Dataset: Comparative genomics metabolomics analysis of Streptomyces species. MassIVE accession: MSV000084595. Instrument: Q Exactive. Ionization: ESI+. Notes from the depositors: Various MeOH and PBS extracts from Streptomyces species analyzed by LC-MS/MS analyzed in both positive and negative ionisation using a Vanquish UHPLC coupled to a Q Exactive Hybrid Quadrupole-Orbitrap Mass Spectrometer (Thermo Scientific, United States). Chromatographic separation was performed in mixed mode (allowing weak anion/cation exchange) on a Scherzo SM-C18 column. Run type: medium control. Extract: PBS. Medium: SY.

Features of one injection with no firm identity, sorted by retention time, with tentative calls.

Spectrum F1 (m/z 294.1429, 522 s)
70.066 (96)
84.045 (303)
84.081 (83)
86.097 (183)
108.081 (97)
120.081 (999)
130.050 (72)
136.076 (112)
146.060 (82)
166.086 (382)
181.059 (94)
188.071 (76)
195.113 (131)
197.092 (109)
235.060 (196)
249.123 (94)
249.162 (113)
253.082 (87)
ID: By mass alone: 136.076 C8H10NO+, 130.050 C5H8NO3+, 120.081 C8H10N+, 108.081 C7H10N+, 86.097 C5H12N+, 84.081 C5H10N+, 84.045 C4H6NO+, 70.066 C4H8N+. Possible markers: 120.081 (phenylalanine immonium), 86.097 (leucine or isoleucine immonium), 84.045 (glutamate or glutamine fragment). Formula: undetermined. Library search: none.

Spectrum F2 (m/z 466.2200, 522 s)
70.066 (75) (C4H8N+)
84.081 (31)
86.097 (340) (C5H12N+)
104.107 (999) (C5H14NO+)
110.072 (42)
120.081 (35)
125.000 (130) (C2H6O4P+)
163.112 (38)
184.074 (835) (C5H15NO4P+)
448.211 (49) (C20H35NO8P+)
466.222 (367) (precursor)
ID: Tentative composition C20H37NO9P+.

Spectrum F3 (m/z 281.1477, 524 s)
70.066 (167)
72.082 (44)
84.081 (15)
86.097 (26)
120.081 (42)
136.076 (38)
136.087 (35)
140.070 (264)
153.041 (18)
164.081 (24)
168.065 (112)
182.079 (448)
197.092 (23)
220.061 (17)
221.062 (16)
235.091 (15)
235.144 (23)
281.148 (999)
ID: By mass alone: 136.087 C7H10N3+, 136.076 C8H10NO+, 86.097 C5H12N+, 72.082 C4H10N+, 70.066 C4H8N+. Possible markers: 70.066 (proline immonium). Formula: undetermined. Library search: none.

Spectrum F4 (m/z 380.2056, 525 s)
70.066 (625) (C4H8N+)
84.081 (326) (C5H10N+)
86.097 (313) (C5H12N+)
93.070 (283) (C7H9+)
95.086 (290) (C7H11+)
97.065 (324) (C6H9O+)
112.040 (258) (C5H6NO2+)
138.019 (698) (C6H4NO3+)
138.091 (271) (C8H12NO+)
154.050 (724) (C7H8NO3+)
156.029 (336) (C6H6NO4+)
232.097 (865) (C13H14NO3+)
240.122 (368)
242.102 (472) (C11H16NO5+)
243.138 (204) (C16H19O2+)
307.154 (999) (C17H23O5+)
318.171 (281) (C18H24NO4+)
364.176 (583) (C19H26NO6+)
ID: Likely formula C20H29NO6 ([M+H]+, ion C20H30NO6+).

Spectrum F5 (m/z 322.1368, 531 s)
86.097 (24) (C5H12N+)
103.055 (26) (C8H7+)
120.081 (80) (C8H10N+)
131.049 (30) (C9H7O+)
146.060 (38) (C9H8NO+)
184.076 (42) (C12H10NO+)
196.076 (58)
198.054 (24)
209.053 (567) (C7H10N2NaO4+)
212.071 (30)
240.066 (131)
258.076 (76)
268.061 (98)
276.086 (34)
286.071 (20)
286.126 (30)
304.130 (21)
322.137 (999) (precursor)
ID: Likely formula C13H21N3O5 ([M+Na]+, ion C13H21N3NaO5+). Another ion of the same compound would help confirm this.

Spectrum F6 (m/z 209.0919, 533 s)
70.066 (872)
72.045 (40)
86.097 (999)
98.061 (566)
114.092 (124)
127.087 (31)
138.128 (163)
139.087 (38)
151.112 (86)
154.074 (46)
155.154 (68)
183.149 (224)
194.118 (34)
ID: Tentative composition C10H13N2O3+.

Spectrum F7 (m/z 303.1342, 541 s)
86.095 (102)
97.027 (56)
173.071 (31)
212.107 (39)
229.134 (325) (C14H17N2O+)
257.129 (999) (C15H17N2O2+)
259.144 (41) (C15H19N2O2+)
285.125 (79) (C16H17N2O3+)
303.134 (207) (precursor)
ID: Likely formula C16H18N2O4 ([M+H]+, ion C16H19N2O4+).
Ranked candidates for C16H18N2O4 [M+H]+: C=CC1=C(C)C(=CC2=C(C)C(CCC(=O)O)C(=O)N2)NC1=O: 0.10 | CCC1=C(C)C(=O)NC1=CC1=NC(=O)C(CCC(=O)O)=C1C (in silico): 0.07 | not listed: 0.83

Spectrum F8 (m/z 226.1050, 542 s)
70.066 (35) (C4H8N+)
96.045 (42) (C5H6NO+)
100.076 (59) (C5H10NO+)
110.060 (57) (C6H8NO+)
113.021 (194) (C3H6NaO3+)
124.039 (30) (C6H6NO2+)
126.055 (435) (C6H8NO2+)
138.055 (106) (C7H8NO2+)
145.052 (83)
152.071 (33) (C8H10NO2+)
156.066 (72) (C7H10NO3+)
166.050 (40)
180.065 (97)
180.101 (80) (C8H15NNaO2+)
185.115 (60)
198.090 (31)
208.097 (36)
226.106 (999) (precursor)
ID: Tentative composition C9H17NNaO4+. Likely class: Carboxylic acids and derivatives.
Ranked candidates for C9H17NO4 [M+Na]+: CCC(NC(=O)OC(C)(C)C)C(=O)O: 0.07 | CC(C)(C)OC(=O)NCCCC(=O)O: 0.03 | not listed: 0.90

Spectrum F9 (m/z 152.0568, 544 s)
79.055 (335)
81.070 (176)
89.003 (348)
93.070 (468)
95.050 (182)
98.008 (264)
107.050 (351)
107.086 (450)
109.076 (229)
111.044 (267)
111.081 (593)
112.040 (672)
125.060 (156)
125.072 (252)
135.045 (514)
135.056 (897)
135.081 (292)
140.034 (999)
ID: Tentative composition C5H6N5O+. The call may need more than this one scan. Some main peaks are unassigned, so the spectrum may be mixed.

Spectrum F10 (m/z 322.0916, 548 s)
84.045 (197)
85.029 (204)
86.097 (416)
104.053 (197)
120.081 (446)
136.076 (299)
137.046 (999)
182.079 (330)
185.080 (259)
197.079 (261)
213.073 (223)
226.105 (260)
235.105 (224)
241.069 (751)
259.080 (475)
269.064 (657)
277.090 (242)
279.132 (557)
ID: The ion is C15H16NO7+. A better scan would help confirm this.

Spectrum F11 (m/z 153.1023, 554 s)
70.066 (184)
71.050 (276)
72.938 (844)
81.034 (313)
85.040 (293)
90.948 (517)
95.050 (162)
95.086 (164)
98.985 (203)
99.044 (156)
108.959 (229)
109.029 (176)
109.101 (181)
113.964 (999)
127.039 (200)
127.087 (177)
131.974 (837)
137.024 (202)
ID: Tentative composition C8H13N2O+. The call may need more than this one scan. Some main peaks are unassigned, so the spectrum may be mixed.

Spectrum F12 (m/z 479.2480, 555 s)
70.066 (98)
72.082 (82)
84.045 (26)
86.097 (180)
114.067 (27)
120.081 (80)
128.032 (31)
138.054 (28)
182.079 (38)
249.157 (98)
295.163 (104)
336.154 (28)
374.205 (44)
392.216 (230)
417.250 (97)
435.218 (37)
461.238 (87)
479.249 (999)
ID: Mass differences fit H2O to 461.238. By mass alone: 120.081 C8H10N+, 114.067 C4H8N3O+, 86.097 C5H12N+, 84.045 C4H6NO+, 72.082 C4H10N+. Possible markers: 120.081 (phenylalanine immonium), 86.097 (leucine or isoleucine immonium). Ranked ion formulas (unconfirmed): C21H36N4NaO7+ (score 0.10, explains 83%). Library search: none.

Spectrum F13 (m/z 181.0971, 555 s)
79.055 (219) (C6H7+)
81.045 (357) (C4H5N2+)
83.050 (280) (C5H7O+)
85.040 (491) (C3H5N2O+)
93.070 (219) (C7H9+)
95.061 (334) (C5H7N2+)
97.040 (355) (C4H5N2O+)
107.086 (194) (C8H11+)
111.056 (296) (C5H7N2O+)
116.972 (833)
121.101 (259)
123.081 (264) (C8H11O+)
135.081 (166)
136.087 (302)
138.079 (226) (C7H10N2O+•)
139.087 (411) (C7H11N2O+)
153.102 (544) (C8H13N2O+)
154.098 (999)
ID: Tentative composition C9H13N2O2+.

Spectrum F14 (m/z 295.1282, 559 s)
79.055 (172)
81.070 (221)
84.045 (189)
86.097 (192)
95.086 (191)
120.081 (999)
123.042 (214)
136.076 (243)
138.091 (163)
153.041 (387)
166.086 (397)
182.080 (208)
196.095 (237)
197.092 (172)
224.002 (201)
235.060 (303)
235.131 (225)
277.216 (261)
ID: Mass differences fit C5H7NO3 to 166.086. By mass alone: 138.091 C8H12NO+, 136.076 C8H10NO+, 120.081 C8H10N+, 95.086 C7H11+, 86.097 C5H12N+, 84.045 C4H6NO+, 81.070 C6H9+, 79.055 C6H7+. Possible markers: 136.076 (tyrosine immonium), 120.081 (phenylalanine immonium), 86.097 (leucine or isoleucine immonium). Formula: undetermined. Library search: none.

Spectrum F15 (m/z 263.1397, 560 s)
70.066 (999) (C4H8N+)
81.071 (54) (C6H9+)
84.045 (54) (C4H6NO+)
91.055 (84) (C7H7+)
93.070 (85) (C7H9+)
95.086 (61) (C7H11+)
105.071 (52) (C8H9+)
107.086 (59) (C8H11+)
116.071 (64) (C5H10NO2+)
120.081 (177) (C8H10N+)
121.102 (56) (C9H13+)
129.018 (62)
130.066 (51) (C9H8N+)
217.099 (58)
217.122 (65)
235.109 (67) (C12H15N2O3+)
240.060 (78)
263.138 (195) (precursor)
ID: Tentative composition C14H19N2O3+. Likely class: Carboxylic acids and derivatives.

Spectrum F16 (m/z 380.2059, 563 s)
70.066 (528) (C4H8N+)
72.081 (468) (C4H10N+)
93.070 (470) (C7H9+)
95.086 (358) (C7H11+)
97.065 (418) (C6H9O+)
112.040 (310) (C5H6NO2+)
123.081 (462) (C8H11O+)
138.019 (973) (C6H4NO3+)
138.091 (444) (C8H12NO+)
154.050 (817) (C7H8NO3+)
156.029 (584) (C6H6NO4+)
163.111 (285) (C11H15O+)
232.097 (999) (C13H14NO3+)
238.144 (597) (C13H20NO3+)
240.123 (358) (C12H18NO4+)
242.102 (550) (C11H16NO5+)
318.170 (400) (C18H24NO4+)
364.175 (714) (C19H26NO6+)
ID: Likely formula C20H29NO6 ([M+H]+, ion C20H30NO6+).

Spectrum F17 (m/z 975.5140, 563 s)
85.029 (748) (C4H5O2+)
91.039 (354) (C3H7O3+)
95.086 (589) (C7H11+)
97.029 (326) (C5H5O2+)
107.086 (440) (C8H11+)
109.101 (499) (C8H13+)
121.101 (365) (C9H13+)
127.039 (365) (C6H7O3+)
133.101 (302) (C10H13+)
135.117 (380) (C10H15+)
141.018 (999) (C6H5O4+)
145.050 (382) (C6H9O4+)
147.117 (305) (C11H15+)
149.132 (352) (C11H17+)
163.060 (373) (C6H11O5+)
421.346 (537) (C30H45O+)
439.357 (900) (C30H47O2+)
457.368 (821) (C30H49O3+)
ID: Likely formula C48H78O20 ([M+H]+, ion C48H79O20+).

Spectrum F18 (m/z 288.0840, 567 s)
70.066 (28) (C4H8N+)
86.097 (113) (C5H12N+)
87.100 (31)
91.055 (19) (C7H7+)
103.055 (20) (C8H7+)
106.087 (24)
121.065 (24) (C8H9O+)
126.055 (14) (C6H8NO2+)
128.107 (37)
129.110 (29)
141.016 (199) (C4H6NaO4+)
142.063 (67) (C8H9NNa+)
158.096 (33) (C11H12N+)
188.068 (217) (C9H11NNaO2+)
242.101 (14)
258.041 (13)
260.112 (16)
288.084 (999) (precursor)
ID: Likely formula C13H15NO5 ([M+Na]+, ion C13H15NNaO5+).
Ranked candidates for C13H15NO5 [M+Na]+: N-succinyl-phenylalanine, O=C(O)CCC(=O)NC(Cc1ccccc1)C(=O)O: 0.32 | 2-[(2-acetyloxyacetyl)amino]-3-phenylpropanoic acid, CC(=O)OCC(=O)NC(Cc1ccccc1)C(=O)O (in silico): 0.03 | not listed: 0.65

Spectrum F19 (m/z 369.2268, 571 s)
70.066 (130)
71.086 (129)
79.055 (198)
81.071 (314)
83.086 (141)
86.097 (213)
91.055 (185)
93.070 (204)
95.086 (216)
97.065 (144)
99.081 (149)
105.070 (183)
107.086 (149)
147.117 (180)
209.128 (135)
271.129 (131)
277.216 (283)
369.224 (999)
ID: By mass alone: 147.117 C11H15+, 107.086 C8H11+, 105.070 C8H9+, 99.081 C6H11O+, 97.065 C6H9O+, 95.086 C7H11+, 93.070 C7H9+, 91.055 C7H7+, 86.097 C5H12N+, 83.086 C6H11+, 81.071 C6H9+, 79.055 C6H7+, 71.086 C5H11+, 70.066 C4H8N+. Possible markers: 91.055 (benzyl or tropylium), 86.097 (leucine or isoleucine immonium), 70.066 (proline immonium). Formula: undetermined. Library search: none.

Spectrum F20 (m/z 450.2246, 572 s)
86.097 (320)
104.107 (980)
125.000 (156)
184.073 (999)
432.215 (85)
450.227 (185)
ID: Ranked ion formulas (unconfirmed): C20H37NO8P+ (score 0.87, explains 100%); C25H33NNaO5+ (score 0.08, explains 100%). Top candidate: [M+H]+ of C20H36NO8P. If C20H37NO8P+: main product ions: 432.215 C20H35NO7P+, 184.073 C5H15NO4P+, 125.000 C2H6O4P+, 104.107 C5H14NO+, 86.097 C5H12N+. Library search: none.

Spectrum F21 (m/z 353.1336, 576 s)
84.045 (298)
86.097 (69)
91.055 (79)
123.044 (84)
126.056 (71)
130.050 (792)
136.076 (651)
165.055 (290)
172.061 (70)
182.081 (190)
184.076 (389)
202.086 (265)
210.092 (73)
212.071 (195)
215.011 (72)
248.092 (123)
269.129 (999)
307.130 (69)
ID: Ranked ion formulas (unconfirmed): C16H21N2O7+ (score 0.73, explains 94%). Top candidate: [M+H]+ of C16H20N2O7. If C16H21N2O7+: fragment formulas: 307.130 C15H19N2O5+, 248.092 C13H14NO4+, 212.071 C13H10NO2+, 210.092 C14H12NO+, 202.086 C12H12NO2+, 184.076 C12H10NO+, 182.081 C9H12NO3+, 172.061 C7H10NO4+, 165.055 C9H9O3+, 136.076 C8H10NO+, 130.050 C5H8NO3+, 126.056 C6H8NO2+, 123.044 C7H7O2+, 91.055 C7H7+, 86.097 C5H12N+, 84.045 C4H6NO+. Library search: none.

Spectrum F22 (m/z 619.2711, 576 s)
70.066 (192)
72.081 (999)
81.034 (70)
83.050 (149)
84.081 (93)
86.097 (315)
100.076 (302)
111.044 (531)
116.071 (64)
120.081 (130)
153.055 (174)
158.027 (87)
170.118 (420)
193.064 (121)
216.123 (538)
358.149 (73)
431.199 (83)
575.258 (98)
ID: By mass alone: 170.118 C9H16NO2+, 153.055 C8H9O3+, 120.081 C8H10N+, 116.071 C5H10NO2+, 111.044 C6H7O2+, 100.076 C5H10NO+, 86.097 C5H12N+, 84.081 C5H10N+, 83.050 C5H7O+, 81.034 C5H5O+, 72.081 C4H10N+, 70.066 C4H8N+. Possible markers: 86.097 (leucine or isoleucine immonium), 70.066 (proline immonium). Formula: undetermined. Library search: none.

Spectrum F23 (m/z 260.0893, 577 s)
72.081 (19) (C4H10N+)
84.045 (39) (C4H6NO+)
84.081 (23) (C5H10N+)
86.097 (101) (C5H12N+)
101.024 (24) (C4H5O3+)
113.021 (151) (C3H6NaO3+)
120.081 (47) (C8H10N+ phenylalanine immonium)
129.071 (52) (C10H9+)
130.050 (29) (C5H8NO3+)
142.063 (189) (C8H9NNa+)
188.069 (20) (C9H11NNaO2+)
214.098 (39)
214.124 (34)
214.144 (50)
219.065 (61) (C12H11O4+)
242.045 (26)
242.118 (45)
260.089 (999) (precursor)
ID: Likely N-lactoyl-phenylalanine, CC(O)C(=O)NC(Cc1ccccc1)C(=O)O (C12H15NO4, [M+Na]+).
Ranked candidates for C12H15NO4 [M+Na]+: N-lactoyl-phenylalanine, CC(O)C(=O)NC(Cc1ccccc1)C(=O)O: 0.79 | 3-hydroxypropionyl phenylalanine, O=C(CCO)NC(Cc1ccccc1)C(=O)O: 0.09 | not listed: 0.12

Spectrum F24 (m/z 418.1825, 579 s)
70.066 (117) (C4H8N+)
72.082 (63) (C4H10N+)
84.082 (44) (C5H10N+)
86.097 (141) (C5H12N+)
90.056 (35)
91.055 (37)
95.086 (48) (C7H11+)
120.082 (39)
122.028 (39)
139.038 (38)
161.133 (33)
175.076 (40) (C11H11O2+)
179.143 (35)
192.027 (198) (C7H7NNaO4+)
270.110 (999) (C14H17NNaO3+)
388.137 (35)
ID: Likely formula C20H29NO7 ([M+Na]+, ion C20H29NNaO7+).

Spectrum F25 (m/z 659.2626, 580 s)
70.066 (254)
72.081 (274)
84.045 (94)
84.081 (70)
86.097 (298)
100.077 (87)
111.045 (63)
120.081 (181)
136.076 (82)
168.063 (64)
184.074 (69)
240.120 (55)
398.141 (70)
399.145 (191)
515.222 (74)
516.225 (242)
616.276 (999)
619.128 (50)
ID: By mass alone: 136.076 C8H10NO+, 120.081 C8H10N+, 100.077 C5H10NO+, 86.097 C5H12N+, 84.081 C5H10N+, 84.045 C4H6NO+, 72.081 C4H10N+, 70.066 C4H8N+. Possible markers: 120.081 (phenylalanine immonium), 70.066 (proline immonium). Formula: undetermined. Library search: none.
